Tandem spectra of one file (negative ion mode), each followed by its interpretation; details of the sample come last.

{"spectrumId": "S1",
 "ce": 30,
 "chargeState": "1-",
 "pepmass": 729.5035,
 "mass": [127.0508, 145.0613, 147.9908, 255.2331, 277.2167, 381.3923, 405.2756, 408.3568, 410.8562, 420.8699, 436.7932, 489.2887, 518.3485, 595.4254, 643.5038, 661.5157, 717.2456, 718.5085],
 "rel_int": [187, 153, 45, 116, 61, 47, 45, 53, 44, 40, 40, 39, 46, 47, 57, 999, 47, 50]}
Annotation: Best ion formula, uncertain: C40H70N2NaO8-. This ion alone may not settle the call. Estimated probability 0.70. Observed at 9.8 min.
Fragment ions: 127.0508 C5H7N2O2- | 145.0613 C5H9N2O3- | 255.2331 C16H31O2- | 277.2167 C18H29O2- | 643.5038 C37H68N2NaO5- (loss of C3H2O3)

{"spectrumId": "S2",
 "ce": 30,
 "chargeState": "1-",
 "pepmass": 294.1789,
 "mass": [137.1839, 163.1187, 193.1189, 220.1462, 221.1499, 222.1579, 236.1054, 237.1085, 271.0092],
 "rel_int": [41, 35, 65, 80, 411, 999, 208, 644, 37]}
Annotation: The ion is C17H25O4-. The selected precursor is its M+1 isotope peak. Observed at 9.8 min.

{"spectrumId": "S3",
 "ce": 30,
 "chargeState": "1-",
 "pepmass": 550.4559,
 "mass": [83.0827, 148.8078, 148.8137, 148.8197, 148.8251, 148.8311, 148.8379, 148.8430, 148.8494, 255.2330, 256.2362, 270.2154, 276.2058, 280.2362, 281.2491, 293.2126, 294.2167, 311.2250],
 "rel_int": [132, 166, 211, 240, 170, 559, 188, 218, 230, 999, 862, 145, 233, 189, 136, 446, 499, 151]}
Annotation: The ion is C34H61O5-. The selected precursor is its M+1 isotope peak. Observed at 9.8 min.

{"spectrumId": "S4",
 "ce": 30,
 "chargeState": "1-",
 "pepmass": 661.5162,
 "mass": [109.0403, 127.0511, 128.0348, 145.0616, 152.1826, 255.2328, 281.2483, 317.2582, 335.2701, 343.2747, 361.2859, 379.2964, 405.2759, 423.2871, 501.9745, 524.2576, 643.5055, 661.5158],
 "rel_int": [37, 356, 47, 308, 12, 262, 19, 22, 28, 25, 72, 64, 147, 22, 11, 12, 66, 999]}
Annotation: Best ion formula, uncertain: C39H69N2O6-. Estimated probability 0.74. Observed at 9.8 min.
Fragment ions: 109.0403 C5H5N2O- | 127.0511 C5H7N2O2- | 128.0348 C5H6NO3- | 145.0616 C5H9N2O3- | 255.2328 C16H31O2- | 281.2483 C18H33O2- | 317.2582 C20H33N2O- | 335.2701 C20H35N2O2- | 343.2747 C22H35N2O- | 361.2859 C22H37N2O2- | 379.2964 C22H39N2O3- | 405.2759 C23H37N2O4- | 423.2871 C23H39N2O5- | 643.5055 C39H67N2O5- (loss of H2O) | 661.5158 C39H69N2O6- precursor

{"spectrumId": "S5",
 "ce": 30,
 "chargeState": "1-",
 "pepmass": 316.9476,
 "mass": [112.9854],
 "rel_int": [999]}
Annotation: Likely inorganic or metal-containing ion. Estimated probability 0.65. Observed at 9.8 min.

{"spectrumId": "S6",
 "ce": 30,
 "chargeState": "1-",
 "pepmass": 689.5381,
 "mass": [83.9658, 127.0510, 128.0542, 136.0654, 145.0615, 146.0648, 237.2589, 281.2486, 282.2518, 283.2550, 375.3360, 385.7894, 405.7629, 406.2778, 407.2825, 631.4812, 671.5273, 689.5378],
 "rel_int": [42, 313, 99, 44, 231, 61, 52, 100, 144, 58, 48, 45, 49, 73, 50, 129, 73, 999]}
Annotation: Best ion formula, uncertain: C41H71N2O6-. The selected precursor is its M+2 isotope peak. Estimated probability 0.81. Observed at 9.8 min.

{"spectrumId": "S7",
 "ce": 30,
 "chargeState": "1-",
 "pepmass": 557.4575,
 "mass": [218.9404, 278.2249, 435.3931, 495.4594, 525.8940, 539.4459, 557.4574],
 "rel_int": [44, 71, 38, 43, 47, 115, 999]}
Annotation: Best ion formula, uncertain: C36H61O4-. A better scan would help confirm this. Estimated probability 0.81. Observed at 9.8 min.
Fragment ions: 278.2249 C18H30O2-• | 539.4459 C36H59O3- (loss of H2O) | 557.4574 C36H61O4- precursor

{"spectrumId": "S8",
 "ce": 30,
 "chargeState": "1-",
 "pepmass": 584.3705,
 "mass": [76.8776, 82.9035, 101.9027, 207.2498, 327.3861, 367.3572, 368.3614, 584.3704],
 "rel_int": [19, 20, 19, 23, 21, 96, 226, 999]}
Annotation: Best ion formula, uncertain: C32H55O7S-. The selected precursor is its M+1 isotope peak. Observed at 9.9 min.

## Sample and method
Species: Helicoverpa armigera
Mass spectrometer: Thermo Fusion Tribrid Orbitrap
Treatment: artificial diet (control)
Method: negative mode
Time: early response (0.5-6 h)
Material: whole larvae
Medium: artificial diet
Sample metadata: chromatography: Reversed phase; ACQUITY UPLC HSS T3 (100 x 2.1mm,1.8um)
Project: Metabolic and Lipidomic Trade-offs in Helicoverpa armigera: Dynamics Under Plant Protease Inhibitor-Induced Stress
